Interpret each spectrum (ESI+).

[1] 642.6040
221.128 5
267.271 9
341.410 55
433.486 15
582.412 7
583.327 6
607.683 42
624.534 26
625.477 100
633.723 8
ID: Best ion formula, uncertain: C39H80NO5+. RT 24.9 min.

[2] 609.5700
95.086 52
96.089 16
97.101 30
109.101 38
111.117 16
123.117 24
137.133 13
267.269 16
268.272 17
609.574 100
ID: Small ions: 137.133 C10H17+, 123.117 C9H15+, 111.117 C8H15+, 109.101 C8H13+, 97.101 C7H13+, 95.086 C7H11+. RT 24.9 min.

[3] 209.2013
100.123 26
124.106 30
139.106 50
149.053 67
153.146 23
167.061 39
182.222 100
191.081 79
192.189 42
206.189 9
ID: Composition C13H25N2+; not identified further. A better scan would help confirm this. RT 25.0 min.

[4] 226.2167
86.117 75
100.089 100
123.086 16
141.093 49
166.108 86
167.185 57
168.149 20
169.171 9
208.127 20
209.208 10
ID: Best ion formula, uncertain: C14H28NO+. RT 25.2 min.

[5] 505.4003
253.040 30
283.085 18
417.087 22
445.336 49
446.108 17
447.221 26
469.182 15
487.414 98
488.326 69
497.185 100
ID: Best ion formula, uncertain: C30H53N2O4+. A better scan would help confirm this. RT 25.3 min.

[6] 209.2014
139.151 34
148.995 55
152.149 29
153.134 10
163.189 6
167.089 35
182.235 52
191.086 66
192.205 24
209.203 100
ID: Composition C13H25N2+; not identified further. A better scan would help confirm this. RT 25.4 min.

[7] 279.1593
126.085 1
126.145 1
148.961 2
149.024 100 C8H5O3+ loss of C8H18O
209.080 1
212.170 2
234.158 1
240.235 1
260.914 1
279.156 3 C16H23O4+ precursor
ID: C16H23O4+; most likely C16H22O4 as [M+H]+. No structure assigned. RT 25.5 min.
Structure candidates for C16H22O4 [M+H]+, most likely first: Dibutyl phthalate, CCCCOC(=O)c1ccccc1C(=O)OCCCC: 34%; Diisobutyl phthalate, CC(C)COC(=O)c1ccccc1C(=O)OCC(C)C: 7%; Octyl hydrogen phthalate, CCCCCCCCOC(=O)c1ccccc1C(=O)O: 5%; not listed: 54%

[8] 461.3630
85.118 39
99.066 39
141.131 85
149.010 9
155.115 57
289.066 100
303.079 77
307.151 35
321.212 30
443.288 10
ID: Composition C29H49O4+; not identified further. A better scan would help confirm this. Much of the strong signal is not assigned to this ion. RT 25.6 min.

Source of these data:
Organism or sample type: Homo sapiens
Acquired on: LTQ Velos ETD
Clinical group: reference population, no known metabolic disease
Material: cerebrospinal fluid
Method: LC-MS/MS lipidomics, positive mode
Title: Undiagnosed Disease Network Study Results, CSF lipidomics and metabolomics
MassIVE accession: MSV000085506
